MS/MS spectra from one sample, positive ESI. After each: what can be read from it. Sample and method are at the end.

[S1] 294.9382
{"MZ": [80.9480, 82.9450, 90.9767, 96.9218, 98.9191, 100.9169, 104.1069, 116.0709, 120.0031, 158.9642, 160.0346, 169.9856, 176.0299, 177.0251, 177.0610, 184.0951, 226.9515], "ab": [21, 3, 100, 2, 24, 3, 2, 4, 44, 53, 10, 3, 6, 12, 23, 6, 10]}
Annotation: Probably not a sample metabolite as such: salt cluster ion, C4O4F6Na3+. It comes off at 15 s.

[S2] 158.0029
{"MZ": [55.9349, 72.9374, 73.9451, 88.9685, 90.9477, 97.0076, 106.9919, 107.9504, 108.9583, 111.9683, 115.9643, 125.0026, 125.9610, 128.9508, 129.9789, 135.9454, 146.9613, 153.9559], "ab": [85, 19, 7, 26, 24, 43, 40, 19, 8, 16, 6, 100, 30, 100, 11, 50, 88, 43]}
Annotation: Reads as inorganic or metal-containing ion. It comes off at 12 s.

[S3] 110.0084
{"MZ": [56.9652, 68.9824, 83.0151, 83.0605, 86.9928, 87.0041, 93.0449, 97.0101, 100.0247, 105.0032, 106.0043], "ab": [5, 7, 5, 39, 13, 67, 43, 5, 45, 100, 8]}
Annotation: Probably not a sample metabolite as such: magnesium adduct ion, MgC3H4NO2+. It comes off at 14 s.

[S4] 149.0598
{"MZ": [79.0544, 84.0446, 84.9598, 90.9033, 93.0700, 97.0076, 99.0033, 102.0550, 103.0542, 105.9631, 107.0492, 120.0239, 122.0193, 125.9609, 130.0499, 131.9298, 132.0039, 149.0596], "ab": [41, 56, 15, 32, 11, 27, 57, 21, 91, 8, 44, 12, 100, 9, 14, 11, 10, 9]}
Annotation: Ion formula C9H9O2+; adduct and structure open. Much of the strong signal is not assigned to this ion. It comes off at 26 s.

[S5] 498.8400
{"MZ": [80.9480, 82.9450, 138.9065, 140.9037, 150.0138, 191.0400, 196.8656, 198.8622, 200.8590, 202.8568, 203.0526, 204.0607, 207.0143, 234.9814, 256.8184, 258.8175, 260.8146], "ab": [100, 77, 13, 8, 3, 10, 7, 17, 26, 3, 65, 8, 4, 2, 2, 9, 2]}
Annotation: Reads as inorganic or metal-containing ion. It comes off at 18 s.

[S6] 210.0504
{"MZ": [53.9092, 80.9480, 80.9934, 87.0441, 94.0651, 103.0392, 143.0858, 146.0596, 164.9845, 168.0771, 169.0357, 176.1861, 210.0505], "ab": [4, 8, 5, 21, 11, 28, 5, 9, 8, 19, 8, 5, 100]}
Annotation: Fragments with one fitting formula: 103.0392 C4H7O3+, 87.0441 C4H7O2+. It comes off at 24 s.

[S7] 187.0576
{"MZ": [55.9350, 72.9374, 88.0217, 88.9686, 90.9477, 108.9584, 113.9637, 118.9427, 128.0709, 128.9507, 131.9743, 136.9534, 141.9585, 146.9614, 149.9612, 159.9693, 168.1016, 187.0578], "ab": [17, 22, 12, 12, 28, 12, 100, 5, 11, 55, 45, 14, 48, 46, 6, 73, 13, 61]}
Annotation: Tentative composition C6H12NaO5+. The call may need more than this one scan. Much of the strong signal is not assigned to this ion. It comes off at 21 s.

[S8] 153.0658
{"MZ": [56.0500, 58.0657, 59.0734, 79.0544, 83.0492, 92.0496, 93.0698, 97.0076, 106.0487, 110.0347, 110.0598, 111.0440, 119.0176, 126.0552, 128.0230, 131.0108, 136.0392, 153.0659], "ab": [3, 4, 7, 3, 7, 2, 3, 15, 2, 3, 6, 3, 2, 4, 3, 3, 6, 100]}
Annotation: Likely formula C7H8N2O2 ([M+H]+, ion C7H9N2O2+). It comes off at 21 s.

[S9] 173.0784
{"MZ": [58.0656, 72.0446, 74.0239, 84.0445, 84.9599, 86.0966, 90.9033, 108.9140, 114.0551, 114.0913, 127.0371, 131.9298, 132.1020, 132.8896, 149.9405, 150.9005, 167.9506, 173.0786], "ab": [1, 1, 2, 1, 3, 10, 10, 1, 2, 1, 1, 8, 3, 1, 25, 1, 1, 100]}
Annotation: Fragments with one fitting formula: 114.0551 C5H8NO2+. It comes off at 18 s.

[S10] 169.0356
{"MZ": [55.0296, 70.0403, 96.0192, 98.0349, 99.0190, 109.0646, 109.0758, 123.0553, 124.0370, 124.0872, 126.0298, 141.0407, 142.0440, 144.0404, 151.0479, 152.0091, 152.0316, 169.0357], "ab": [1, 2, 1, 3, 2, 1, 1, 1, 1, 1, 22, 23, 1, 2, 8, 7, 3, 100], "ann": ["C2H3N2+ loss of C3H2N2O3", "", "", "C3H4N3O+ loss of C2HNO2", "C3H3N2O2+ loss of C2H2N2O", "", "", "", "", "", "C4H4N3O2+ loss of HNCO", "C4H5N4O2+ loss of CO", "", "", "", "", "", "precursor"]}
Annotation: [M+H]+ of C5H4N4O3, probably Uric acid, O=c1[nH]c(=O)c2[nH]c(O)nc2[nH]1. Class: Imidazopyrimidines. It comes off at 18 s.
Candidates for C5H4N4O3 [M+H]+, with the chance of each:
- Uric acid, O=c1[nH]c(=O)c2[nH]c(O)nc2[nH]1 (87%)
- 2,4-dihydro-1H-pyrazolo[4,3-d]pyrimidine-3,5,7-trione, O=c1[nH]c(=O)c2[nH][nH]c(=O)c2[nH]1 (4%)
- something else (9%)

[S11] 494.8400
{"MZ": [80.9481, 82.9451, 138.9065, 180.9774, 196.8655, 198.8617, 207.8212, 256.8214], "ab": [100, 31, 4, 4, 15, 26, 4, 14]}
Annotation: Reads as inorganic or metal-containing ion. It comes off at 19 s.

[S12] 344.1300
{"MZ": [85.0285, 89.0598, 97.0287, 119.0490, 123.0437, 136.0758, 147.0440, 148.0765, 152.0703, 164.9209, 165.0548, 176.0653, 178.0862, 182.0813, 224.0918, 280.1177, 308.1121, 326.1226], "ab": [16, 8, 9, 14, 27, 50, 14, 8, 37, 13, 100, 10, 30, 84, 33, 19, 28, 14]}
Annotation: Ranked ion formulas (unconfirmed): C19H19FNO4+, score 0.21. Fragments with one fitting formula: 152.0703 C8H10NO2+, 136.0758 C8H10NO+, 123.0437 C7H7O2+, 97.0287 C5H5O2+, 89.0598 C4H9O2+, 85.0285 C4H5O2+. Often a marker: 136.0758 (tyrosine immonium); isomers are possible. It comes off at 23 s.

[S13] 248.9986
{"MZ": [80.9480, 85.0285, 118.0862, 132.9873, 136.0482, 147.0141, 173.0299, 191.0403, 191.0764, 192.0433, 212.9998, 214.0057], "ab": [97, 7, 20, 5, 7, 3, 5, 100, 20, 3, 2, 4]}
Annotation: Unassigned. It comes off at 17 s.

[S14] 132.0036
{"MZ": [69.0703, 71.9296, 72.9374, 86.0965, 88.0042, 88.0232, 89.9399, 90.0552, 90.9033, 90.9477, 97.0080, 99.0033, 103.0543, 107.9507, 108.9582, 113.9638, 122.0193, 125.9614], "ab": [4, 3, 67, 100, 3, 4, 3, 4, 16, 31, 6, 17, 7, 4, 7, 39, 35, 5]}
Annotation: Unassigned. It comes off at 31 s.

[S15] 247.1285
{"MZ": [72.0811, 84.0446, 84.9600, 118.0864, 124.0868, 130.0500, 184.0972, 230.1014], "ab": [100, 42, 5, 79, 7, 22, 27, 6], "ann": ["C4H10N+ valine immonium", "C4H6NO+ loss of C6H13NO4", "", "C5H12NO2+ loss of C5H7NO3", "", "C5H8NO3+ loss of C5H11NO2", "C9H14NO3+ loss of CH5NO2", ""]}
Annotation: [M+H]+ of C10H18N2O5, probably gamma-glutamylvaline, CC(C)C(NC(=O)CCC(N)C(=O)O)C(=O)O. It comes off at 25 s.
Candidates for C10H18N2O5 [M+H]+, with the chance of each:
- gamma-glutamylvaline, CC(C)C(NC(=O)CCC(N)C(=O)O)C(=O)O (71%)
- 2-amino-5-[[(1S)-1-carboxybutyl]amino]-5-oxopentanoic acid, CCCC(NC(=O)CCC(N)C(=O)O)C(=O)O (4%)
- something else (25%)

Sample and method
Source: Homo sapiens
MS platform: Q Exactive
Study design: Evaluation dataset for a computational Kendrick mass filter that removes oligomer (polymer) ions from mass spectra. Runs include plasma reference material, plasma spiked with polyethylene glycol or swab extract, and the polymer and swab extract alone.
Preparation in this study: DDA LC-MS/MS on Q Exactive; plasma (NIST SRM 1950) alone or spiked with PEG or swab extract.
Run details: treatment: spiked with swab extract; method: DDA, Q Exactive; material: plasma (NIST SRM 1950)
Title: KendrickMassFilter EvaluationDataset PUBLIC
